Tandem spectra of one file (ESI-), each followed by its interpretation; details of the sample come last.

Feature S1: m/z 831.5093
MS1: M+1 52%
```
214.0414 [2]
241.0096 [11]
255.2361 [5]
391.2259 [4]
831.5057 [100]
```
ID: Composition C43H76O13P-; not identified further. This scan alone may not settle the call. Observed at 10.1 min. CE 30.

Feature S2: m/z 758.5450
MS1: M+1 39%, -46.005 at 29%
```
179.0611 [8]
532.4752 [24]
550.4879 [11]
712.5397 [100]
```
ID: Composition C41H76NO11-; not identified further. This scan alone may not settle the call. Observed at 10.2 min. CE 30.

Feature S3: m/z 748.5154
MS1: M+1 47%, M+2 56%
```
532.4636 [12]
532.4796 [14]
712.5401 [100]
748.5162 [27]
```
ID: Best ion formula, uncertain: C40H75ClNO9-. This ion alone may not settle the call. Observed at 10.3 min. CE 30.

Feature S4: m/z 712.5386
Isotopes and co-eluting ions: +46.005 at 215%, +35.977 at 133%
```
532.4719 [97] C34H62NO3- (C6H12O6 lost)
550.4825 [100] C34H64NO4- (C6H10O5 lost)
657.3499 [27]
712.5436 [46] C40H74NO9- precursor
```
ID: Probably HexCer 34:2;O3, C40H75NO9, as [M-H]-. Observed at 10.3 min. CE 30.

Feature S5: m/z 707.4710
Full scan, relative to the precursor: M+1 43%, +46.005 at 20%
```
167.0073 [5]
277.2186 [81]
279.2323 [100] C18H31O2-
707.4677 [11] C40H68O8P- precursor
```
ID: [M-H]- of C40H69O8P; a weak lead is CCC=CCC=CCC=CCCCCCCCC(=O)OC(COC(=O)CCCCCCCC=CCC=CCCCCC)COP(=O)(O)OC or something close to it. Class: Glycerophospholipids. This scan alone may not settle the call. Observed at 10.5 min. CE 30.

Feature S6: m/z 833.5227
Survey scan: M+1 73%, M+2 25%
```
241.0107 [10] C6H10O8P-
255.2333 [8] C16H31O2-
279.2276 [4]
553.2798 [5] C25H46O11P-
833.5178 [100] C43H78O13P- precursor
```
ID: Probably PI 34:2, C43H79O13P, as [M-H]-. Observed at 10.5 min. CE 30.

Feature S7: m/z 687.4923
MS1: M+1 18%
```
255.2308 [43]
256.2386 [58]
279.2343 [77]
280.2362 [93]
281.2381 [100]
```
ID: Composition C38H70O8P-; not identified further. What was isolated is the M+2 isotope of that ion. Observed at 10.6 min. CE 30.

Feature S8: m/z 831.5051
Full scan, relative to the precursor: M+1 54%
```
255.2336 [10] C16H31O2-
391.2263 [8]
553.2772 [9] C25H46O11P-
831.5059 [100] C43H76O13P- precursor
```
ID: Ion C43H76O13P-, likely [M-H]- of C43H77O13P; structure open. Class: Glycerophospholipids. Observed at 10.7 min. CE 30.

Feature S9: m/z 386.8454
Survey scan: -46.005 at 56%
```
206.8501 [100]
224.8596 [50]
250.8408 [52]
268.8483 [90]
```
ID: Likely inorganic or metal-containing ion. Observed at 11.6 min. CE 30.

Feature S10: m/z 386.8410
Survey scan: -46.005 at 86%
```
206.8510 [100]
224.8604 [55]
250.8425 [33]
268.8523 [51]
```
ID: Likely inorganic or metal-containing ion. Observed at 11.7 min. CE 30.

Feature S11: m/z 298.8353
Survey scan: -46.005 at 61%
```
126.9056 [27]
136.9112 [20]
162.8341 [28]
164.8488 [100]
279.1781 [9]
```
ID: Likely inorganic or metal-containing ion. Observed at 11.8 min. CE 30.

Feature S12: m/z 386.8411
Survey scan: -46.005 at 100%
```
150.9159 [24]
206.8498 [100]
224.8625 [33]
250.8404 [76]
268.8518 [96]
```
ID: Likely inorganic or metal-containing ion. Observed at 11.9 min. CE 30.

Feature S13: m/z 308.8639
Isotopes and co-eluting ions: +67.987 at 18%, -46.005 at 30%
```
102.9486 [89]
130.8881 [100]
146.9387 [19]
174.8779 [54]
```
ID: Likely inorganic or metal-containing ion. Observed at 11.9 min. CE 30.

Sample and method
Species: Ipomoea batatas
MS platform: Shimadzu LCMS-9030
Extract: 80% methanol
Strain: Bellevue
Material: leaves
Method: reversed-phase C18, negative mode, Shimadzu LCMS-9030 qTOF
This injection: number: 3
Data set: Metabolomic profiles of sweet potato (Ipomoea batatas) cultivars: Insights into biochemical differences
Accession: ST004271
